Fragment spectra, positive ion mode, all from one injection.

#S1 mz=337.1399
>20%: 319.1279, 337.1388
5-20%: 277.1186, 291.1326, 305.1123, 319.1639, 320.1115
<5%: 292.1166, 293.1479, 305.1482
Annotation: Precursor loses NH3 to 320.1115, H2O to 319.1279, CH4O to 305.1123, C2H4O2 to 277.1186. Best ion formula, uncertain: C16H21N2O6+. Confidence 0.81. It comes off at 3.1 min.

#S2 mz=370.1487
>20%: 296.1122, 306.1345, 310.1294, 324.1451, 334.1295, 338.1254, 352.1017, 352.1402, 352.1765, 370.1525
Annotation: Best ion formula, uncertain: C17H24NO8+. Another ion of the same compound would help confirm this. It comes off at 3.1 min.

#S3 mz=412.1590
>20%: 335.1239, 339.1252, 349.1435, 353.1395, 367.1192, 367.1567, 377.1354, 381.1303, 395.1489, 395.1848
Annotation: Best ion formula, uncertain: C19H26NO9+. This scan alone may not settle the call. Much of the strong signal is not assigned to this ion. It comes off at 3.2 min.

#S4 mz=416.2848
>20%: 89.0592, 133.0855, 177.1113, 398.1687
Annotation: Likely formula C18H38O9 ([M+NH4]+, ion C18H42NO9+). Likely class: Organooxygen compounds. This scan alone may not settle the call. Confidence 0.73. It comes off at 3.2 min.
Candidates for C18H38O9 [M+NH4]+, with the chance of each: 3,6,9,12,15,18,21,24-octaoxahexacosan-1-ol, CCOCCOCCOCCOCCOCCOCCOCCOCCO: 0.35 | OCCOCCOCCOCCCCOCCOCCOCCOCCO: 0.04 | none of these: 0.61

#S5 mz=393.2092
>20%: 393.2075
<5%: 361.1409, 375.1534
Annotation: Best ion formula, uncertain: C16H34NaO9+. Another ion of the same compound would help confirm this. It comes off at 3.2 min.

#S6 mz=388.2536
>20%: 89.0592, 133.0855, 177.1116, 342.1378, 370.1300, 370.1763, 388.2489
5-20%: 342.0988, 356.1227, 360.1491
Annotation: Best ion formula, uncertain: C16H38NO9+. This scan alone may not settle the call. It comes off at 3.2 min.

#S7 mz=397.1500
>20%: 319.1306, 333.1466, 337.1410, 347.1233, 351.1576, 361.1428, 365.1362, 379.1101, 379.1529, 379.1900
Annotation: Likely metal adduct ion. Confidence 0.71. It comes off at 3.3 min.

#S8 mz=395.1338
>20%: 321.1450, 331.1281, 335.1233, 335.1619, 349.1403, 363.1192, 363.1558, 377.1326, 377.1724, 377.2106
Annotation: Best ion formula, uncertain: C19H23O9+. This scan alone may not settle the call. It comes off at 3.3 min.

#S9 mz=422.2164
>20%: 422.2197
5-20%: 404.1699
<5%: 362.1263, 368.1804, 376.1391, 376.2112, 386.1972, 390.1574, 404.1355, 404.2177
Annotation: Precursor loses CH2O2 to 376.2112. It comes off at 3.4 min.

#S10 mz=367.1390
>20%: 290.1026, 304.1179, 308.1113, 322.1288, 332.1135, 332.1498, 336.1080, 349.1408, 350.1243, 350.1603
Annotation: Best ion formula, uncertain: C18H23O8+. This scan alone may not settle the call. It comes off at 3.4 min.

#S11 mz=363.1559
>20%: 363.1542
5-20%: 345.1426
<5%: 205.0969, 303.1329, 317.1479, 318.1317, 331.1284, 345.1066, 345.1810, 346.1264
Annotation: Precursor loses CH4O to 331.1284. Best ion formula, uncertain: C19H19N6O2+. This scan alone may not settle the call. It comes off at 3.4 min.

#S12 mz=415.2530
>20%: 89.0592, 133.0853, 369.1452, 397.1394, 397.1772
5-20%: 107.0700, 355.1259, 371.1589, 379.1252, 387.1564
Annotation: Tentatively Nonaethylene glycol, OCCOCCOCCOCCOCCOCCOCCOCCOCCO (C18H38O10, [M+H]+). Confidence 0.60. It comes off at 3.5 min.
Candidates for C18H38O10 [M+H]+, with the chance of each: Nonaethylene glycol, OCCOCCOCCOCCOCCOCCOCCOCCOCCO: 0.60 | none of these: 0.40

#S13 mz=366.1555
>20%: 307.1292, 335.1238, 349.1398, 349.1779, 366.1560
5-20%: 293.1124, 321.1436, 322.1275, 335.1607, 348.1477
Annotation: Best ion formula, uncertain: C19H20N5O3+. This scan alone may not settle the call. It comes off at 3.5 min.

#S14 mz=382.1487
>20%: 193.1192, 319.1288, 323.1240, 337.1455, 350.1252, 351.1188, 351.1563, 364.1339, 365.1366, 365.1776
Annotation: Best ion formula, uncertain: C18H24NO8+. Another ion of the same compound would help confirm this. It comes off at 3.5 min.

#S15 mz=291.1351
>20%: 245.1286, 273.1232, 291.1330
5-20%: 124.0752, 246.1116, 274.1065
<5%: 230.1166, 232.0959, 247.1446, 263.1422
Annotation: Precursor loses H2O to 273.1232, CO2 to 247.1446, CH2O2 to 245.1286. Low-mass fragments fit 124.0752 C7H10NO+. It comes off at 3.5 min.

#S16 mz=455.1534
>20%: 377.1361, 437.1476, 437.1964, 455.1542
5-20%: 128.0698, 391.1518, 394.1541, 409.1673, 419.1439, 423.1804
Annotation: Best ion formula, uncertain: C21H27O11+. Another ion of the same compound would help confirm this. It comes off at 3.6 min.

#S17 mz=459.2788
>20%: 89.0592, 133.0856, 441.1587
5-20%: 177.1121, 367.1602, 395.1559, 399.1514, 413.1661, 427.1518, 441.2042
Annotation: Tentatively decaethylene glycol, OCCOCCOCCOCCOCCOCCOCCOCCOCCOCCO (C20H42O11, [M+H]+). Likely class: Organooxygen compounds. Confidence 0.52. It comes off at 3.7 min.
Candidates for C20H42O11 [M+H]+, with the chance of each: decaethylene glycol, OCCOCCOCCOCCOCCOCCOCCOCCOCCOCCO: 0.52 | none of these: 0.48

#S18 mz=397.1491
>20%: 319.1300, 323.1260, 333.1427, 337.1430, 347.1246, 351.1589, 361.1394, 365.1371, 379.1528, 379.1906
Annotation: Likely metal adduct ion. Confidence 0.71. It comes off at 3.7 min.

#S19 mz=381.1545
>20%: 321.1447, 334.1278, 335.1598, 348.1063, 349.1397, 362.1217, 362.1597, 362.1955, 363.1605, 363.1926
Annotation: Best ion formula, uncertain: C19H25O8+. This scan alone may not settle the call. It comes off at 3.8 min.

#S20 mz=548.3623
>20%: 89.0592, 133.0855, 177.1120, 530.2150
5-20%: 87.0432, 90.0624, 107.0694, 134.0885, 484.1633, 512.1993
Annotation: Best ion formula, uncertain: C24H54NO12+. The call may need more than this one scan. Confidence 0.70. It comes off at 3.8 min.

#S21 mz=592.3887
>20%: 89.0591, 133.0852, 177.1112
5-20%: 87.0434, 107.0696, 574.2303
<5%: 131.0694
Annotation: Likely formula C26H54O13 ([M+NH4]+, ion C26H58NO13+). Likely class: Organooxygen compounds. Confidence 0.76. It comes off at 4.0 min.
Candidates for C26H54O13 [M+NH4]+, with the chance of each: CCOCCOCCOCCOCCOCCOCCOCCOCCOCCOCCOCCOCCO: 0.43 | OCCOCCOCCOCCOCCOCCCCOCCOCCOCCOCCOCCOCCO: 0.05 | none of these: 0.52

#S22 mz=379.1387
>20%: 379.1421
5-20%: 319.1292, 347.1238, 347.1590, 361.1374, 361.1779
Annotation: Composition C19H23O8+; not identified further. This scan alone may not settle the call. It comes off at 4.0 min.

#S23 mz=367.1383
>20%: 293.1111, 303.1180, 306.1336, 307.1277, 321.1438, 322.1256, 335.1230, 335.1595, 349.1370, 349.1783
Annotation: Likely metal adduct ion. Confidence 0.51. It comes off at 4.0 min.

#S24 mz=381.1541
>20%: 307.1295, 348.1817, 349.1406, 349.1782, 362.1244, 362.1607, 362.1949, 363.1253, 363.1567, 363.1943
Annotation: Best ion formula, uncertain: C19H25O8+. This scan alone may not settle the call. It comes off at 4.1 min.

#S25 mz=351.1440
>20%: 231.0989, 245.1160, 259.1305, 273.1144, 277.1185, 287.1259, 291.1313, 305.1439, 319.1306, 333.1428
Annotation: Best ion formula, uncertain: C18H23O7+. This scan alone may not settle the call. It comes off at 4.2 min.

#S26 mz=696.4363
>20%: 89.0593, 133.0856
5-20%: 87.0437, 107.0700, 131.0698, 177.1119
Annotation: [M+NH4]+ of C30H62O16, probably HO-PEG15-OH, OCCOCCOCCOCCOCCOCCOCCOCCOCCOCCOCCOCCOCCOCCOCCO. Likely class: Organooxygen compounds. Confidence 0.89. It comes off at 4.3 min.
Candidates for C30H62O16 [M+NH4]+, with the chance of each: HO-PEG15-OH, OCCOCCOCCOCCOCCOCCOCCOCCOCCOCCOCCOCCOCCOCCOCCO: 0.89 | none of these: 0.11

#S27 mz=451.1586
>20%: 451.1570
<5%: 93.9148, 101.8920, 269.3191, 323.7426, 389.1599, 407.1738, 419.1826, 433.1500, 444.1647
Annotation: Composition C22H27O10+; not identified further. This scan alone may not settle the call. It comes off at 4.4 min.

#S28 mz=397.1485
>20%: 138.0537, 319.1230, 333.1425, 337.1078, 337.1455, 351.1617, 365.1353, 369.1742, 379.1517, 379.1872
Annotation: Best ion formula, uncertain: C19H25O9+. This scan alone may not settle the call. It comes off at 4.5 min.

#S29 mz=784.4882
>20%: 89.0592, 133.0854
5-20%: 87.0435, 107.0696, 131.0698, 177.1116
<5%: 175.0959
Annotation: [M+NH4]+ of C34H70O18, probably HO-PEG17-OH, OCCOCCOCCOCCOCCOCCOCCOCCOCCOCCOCCOCCOCCOCCOCCOCCOCCO. Confidence 0.87. It comes off at 4.5 min.
Candidates for C34H70O18 [M+NH4]+, with the chance of each: HO-PEG17-OH, OCCOCCOCCOCCOCCOCCOCCOCCOCCOCCOCCOCCOCCOCCOCCOCCOCCO: 0.87 | none of these: 0.13

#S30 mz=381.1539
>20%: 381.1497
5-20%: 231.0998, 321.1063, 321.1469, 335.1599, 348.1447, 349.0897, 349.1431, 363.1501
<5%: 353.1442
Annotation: Not annotated. It comes off at 4.6 min.

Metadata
Source given for the study: environmental samples
Instrument: Q Exactive
Study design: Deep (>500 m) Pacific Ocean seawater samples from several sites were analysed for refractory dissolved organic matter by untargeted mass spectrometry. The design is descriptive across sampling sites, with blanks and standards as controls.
Run details: setting: California Current Ecosystem, deep water (>500 m); material: deep seawater dissolved organic matter
Project: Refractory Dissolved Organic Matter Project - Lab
